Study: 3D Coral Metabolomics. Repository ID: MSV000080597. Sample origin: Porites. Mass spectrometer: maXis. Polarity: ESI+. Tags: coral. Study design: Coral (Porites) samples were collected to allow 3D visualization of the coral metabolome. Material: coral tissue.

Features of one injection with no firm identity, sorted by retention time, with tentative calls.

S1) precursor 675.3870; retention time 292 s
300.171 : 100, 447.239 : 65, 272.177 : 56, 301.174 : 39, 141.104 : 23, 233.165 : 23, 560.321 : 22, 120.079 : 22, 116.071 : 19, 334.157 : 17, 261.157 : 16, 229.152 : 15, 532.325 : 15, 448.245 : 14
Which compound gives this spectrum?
Ion formula probably C37H51N6O6+.
Peaks: m/z 116.071 C5H10NO2+; m/z 141.104 C7H13N2O+; m/z 233.165 C14H21N2O+; m/z 261.157 C10H21N4O4+; m/z 300.171 C17H22N3O2+; m/z 560.321 C32H42N5O4+ (loss of C5H9NO2)
Chance of each structure for C37H50N6O6 [M+H]+: CCC(C)C(NC(=O)C(Cc1c[nH]c2ccccc12)NC(=O)C(CC(C)C)NC(=O)C(N)Cc1ccccc1)C(=O)N1CCCC1C(=O)O (in silico) 0.11; none of these 0.89

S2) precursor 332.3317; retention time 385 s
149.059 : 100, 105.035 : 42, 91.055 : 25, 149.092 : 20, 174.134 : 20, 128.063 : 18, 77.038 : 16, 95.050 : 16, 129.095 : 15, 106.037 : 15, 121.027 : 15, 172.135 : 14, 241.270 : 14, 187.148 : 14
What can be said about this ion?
Mass differences fit C3H9NO2 to 241.270. By mass alone: 95.050 C6H7O+, 91.055 C7H7+.

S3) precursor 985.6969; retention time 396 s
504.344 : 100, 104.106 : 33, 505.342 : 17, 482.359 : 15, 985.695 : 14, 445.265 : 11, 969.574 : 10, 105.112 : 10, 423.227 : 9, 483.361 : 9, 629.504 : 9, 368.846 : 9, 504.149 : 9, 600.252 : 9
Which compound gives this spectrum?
By mass alone: 104.106 C5H14NO+.

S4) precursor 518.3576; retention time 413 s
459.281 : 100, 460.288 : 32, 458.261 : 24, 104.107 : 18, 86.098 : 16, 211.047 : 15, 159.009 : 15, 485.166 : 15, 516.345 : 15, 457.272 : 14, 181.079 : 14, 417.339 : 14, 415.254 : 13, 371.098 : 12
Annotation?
Ion formula probably C25H54NNaO6P+. Another ion of the same compound would help confirm this.

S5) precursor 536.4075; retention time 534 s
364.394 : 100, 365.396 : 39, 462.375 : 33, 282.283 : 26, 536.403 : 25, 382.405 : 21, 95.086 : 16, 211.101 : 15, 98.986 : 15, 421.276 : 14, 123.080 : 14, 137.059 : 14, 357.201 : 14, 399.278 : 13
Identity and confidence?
By mass alone: 95.086 C7H11+.

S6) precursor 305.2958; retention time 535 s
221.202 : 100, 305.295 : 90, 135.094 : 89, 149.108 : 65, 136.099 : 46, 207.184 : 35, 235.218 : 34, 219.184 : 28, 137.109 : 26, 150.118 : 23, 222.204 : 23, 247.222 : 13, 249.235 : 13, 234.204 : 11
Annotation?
Ion formula probably C20H37N2+.
Peaks: m/z 137.109 C8H13N2+ (loss of C12H24); m/z 149.108 C9H13N2+ (loss of C11H24); m/z 207.184 C13H23N2+ (loss of C7H14); m/z 219.184 C14H23N2+ (loss of C6H14); m/z 221.202 C14H25N2+ (loss of C6H12); m/z 235.218 C15H27N2+ (loss of C5H10); m/z 305.295 C20H37N2+ precursor
Chance of each structure for C20H36N2 [M+H]+: 77PPD, CC(C)CCC(C)Nc1ccc(NC(C)CCC(C)C)cc1 0.29; none of these 0.71

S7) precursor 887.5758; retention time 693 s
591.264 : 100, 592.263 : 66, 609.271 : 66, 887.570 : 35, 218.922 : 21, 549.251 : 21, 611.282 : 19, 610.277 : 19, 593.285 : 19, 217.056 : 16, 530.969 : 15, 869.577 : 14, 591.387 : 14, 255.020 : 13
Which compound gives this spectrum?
Ion formula probably C55H75N4O6+. A better scan would help confirm this.
Peaks: m/z 217.056 C6H9N4O5+; m/z 549.251 C33H33N4O4+; m/z 591.264 C35H35N4O5+; m/z 593.285 C38H41O6+; m/z 609.271 C35H37N4O6+; m/z 611.282 C35H39N4O6+; m/z 887.570 C55H75N4O6+ precursor
Chance of each structure for C55H74N4O6 [M+H]+: Bacteriochlorophyll B, CC=C1c2cc3[nH]c4c(c3C)C(=O)C(C(=O)OC)c4c3nc(cc4[nH]c(cc(n2)C1C)c(C(C)=O)c4C)C(C)C3CCC(=O)OCC=C(C)CCCC(C)CCCC(C)CCCC(C)C 0.11; none of these 0.89

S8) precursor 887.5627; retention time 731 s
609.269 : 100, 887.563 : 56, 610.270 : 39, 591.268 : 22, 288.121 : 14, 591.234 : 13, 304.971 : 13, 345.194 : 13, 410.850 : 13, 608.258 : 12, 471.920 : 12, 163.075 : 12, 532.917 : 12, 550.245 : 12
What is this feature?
Ion formula probably C55H75N4O6+. A better scan would help confirm this.
Peaks: m/z 163.075 C10H11O2+; m/z 609.269 C35H37N4O6+; m/z 887.563 C55H75N4O6+ precursor
Chance of each structure for C55H74N4O6 [M+H]+: Bacteriochlorophyll B, CC=C1c2cc3[nH]c4c(c3C)C(=O)C(C(=O)OC)c4c3nc(cc4[nH]c(cc(n2)C1C)c(C(C)=O)c4C)C(C)C3CCC(=O)OCC=C(C)CCCC(C)CCCC(C)CCCC(C)C 0.11; C=Cc1c(=CO)c2cc3nc(c4c5nc(cc6[nH]c(cc1[nH]2)c(C)c6CC)=C(C)C5=C(O)C4C(=O)OC)C(CCC(=O)OCC=C(C)CCCC(C)CCCC(C)CCCC(C)C)C3C 0.04; C=Cc1c2[nH]c(c1C)C=C1NC(=C3c4[nH]c(c(C)c4C(=O)C3C(=O)OC)C=c3[nH]c(c(C=O)c3CC)=C2)C(CCC(=O)OCC=C(C)CCCC(C)CCCC(C)CCCC(C)C)C1C 0.03; none of these 0.82

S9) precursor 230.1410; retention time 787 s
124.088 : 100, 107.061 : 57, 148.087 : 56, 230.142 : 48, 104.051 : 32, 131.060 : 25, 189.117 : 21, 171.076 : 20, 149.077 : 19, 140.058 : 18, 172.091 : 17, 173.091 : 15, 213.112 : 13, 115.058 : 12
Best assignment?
No annotation.
